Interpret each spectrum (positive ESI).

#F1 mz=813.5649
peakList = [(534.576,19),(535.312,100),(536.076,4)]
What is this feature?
Best ion formula, uncertain: C53H73N4O3+. This scan alone may not settle the call. Elutes at 1558 s.

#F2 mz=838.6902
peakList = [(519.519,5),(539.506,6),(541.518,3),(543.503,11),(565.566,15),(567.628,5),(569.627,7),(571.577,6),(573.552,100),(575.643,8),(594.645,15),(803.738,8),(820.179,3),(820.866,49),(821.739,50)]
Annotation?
Best ion formula, uncertain: C53H92NO6+. This scan alone may not settle the call. Elutes at 1557 s.

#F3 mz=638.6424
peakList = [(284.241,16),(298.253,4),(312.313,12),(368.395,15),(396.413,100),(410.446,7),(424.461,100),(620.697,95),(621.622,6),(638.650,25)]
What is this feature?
The ion is C41H84NO3+. This scan alone may not settle the call. Some main peaks are unassigned, so the spectrum may be mixed. Elutes at 1562 s.

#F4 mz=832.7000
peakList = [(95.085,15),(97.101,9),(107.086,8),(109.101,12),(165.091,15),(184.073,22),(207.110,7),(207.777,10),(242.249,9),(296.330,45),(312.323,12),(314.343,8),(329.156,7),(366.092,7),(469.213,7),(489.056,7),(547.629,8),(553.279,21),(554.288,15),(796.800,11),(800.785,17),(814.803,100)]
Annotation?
Best ion formula, uncertain: C51H94NO7+. Another ion of the same compound would help confirm this. Elutes at 1557 s.

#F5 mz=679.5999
peakList = [(95.085,4,"C7H11+"),(109.101,3,"C8H13+"),(121.101,3,"C9H13+"),(123.116,3,"C9H15+"),(135.116,7,"C10H15+"),(137.132,3,"C10H17+"),(149.096,3,"C10H13O+"),(149.132,2,"C11H17+"),(161.132,2,"C12H17+"),(175.148,3,"C13H19+"),(177.163,5,"C13H21+"),(189.163,6,"C14H21+"),(191.179,6,"C14H23+"),(205.195,2,"C15H25+"),(215.179,4,"C16H23+"),(233.189,11,"C16H25O+"),(287.236,12,"C20H31O+"),(323.330,2,"C22H43O+"),(405.351,3,"C30H45+"),(423.361,9,"C30H47O+"),(473.398,5,"C31H53O3+"),(679.600,100,"C46H79O3+ (precursor)")]
Best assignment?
[M+H]+ of C46H78O3; a weak lead is CCCCCCCCCCCCCCCC(=O)OC1CCC2(C)C(CCC3(C)C2C(=O)C=C2C4C(C)C(C)CCC4(C)CCC23C)C1(C)C or something close to it. Elutes at 1563 s.

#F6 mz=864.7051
peakList = [(545.450,8),(565.431,22,"C33H59NO6+•"),(567.455,9),(569.495,17,"C41H63N+•"),(597.551,4),(599.537,100,"C40H71O3+"),(601.524,9),(829.744,8),(846.756,6),(847.704,62,"C55H93NO5+•")]
What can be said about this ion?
Best ion formula, uncertain: C55H94NO6+. Elutes at 1559 s.

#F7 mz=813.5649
peakList = [(534.262,36,"C33H34N4O3+•"),(535.269,100,"C33H35N4O3+"),(813.564,67,"C53H73N4O3+ (precursor)")]
Best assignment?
Likely formula C53H72N4O3 ([M+H]+, ion C53H73N4O3+). Elutes at 1557 s.
Structure candidates for C53H72N4O3 [M+H]+, most likely first: C=CC1=C(C)C2=NC1=CC1=NC(=CC3=C(C)C4=C(O)CC(=C5NC(=C2)C(C)C5CCC(=O)OCC=C(C)CCCC(C)CCCC(C)CCCC(C)C)C4=N3)C(CC)=C1C (0.45) | something else (0.55)

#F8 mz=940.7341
peakList = [(267.181,4),(285.195,3),(335.274,6),(337.283,10),(619.578,35,"C44H75O+"),(621.567,100),(622.218,3),(623.646,5,"C45H83+"),(643.533,5),(645.581,7,"C42H77O4+"),(905.928,4),(923.131,12),(923.811,45)]
What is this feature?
Best ion formula, uncertain: C61H98NO6+. This scan alone may not settle the call. Elutes at 1553 s.

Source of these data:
Source given for the study: soil microbial community
Mass spectrometer: LTQ Orbitrap Velos Pro
Time: 0 min after wet-up
Treatment: dry soil, no rewetting
Method: LC-MS/MS positive mode, reversed-phase lipidomics
Material: arid grassland soil
Dataset: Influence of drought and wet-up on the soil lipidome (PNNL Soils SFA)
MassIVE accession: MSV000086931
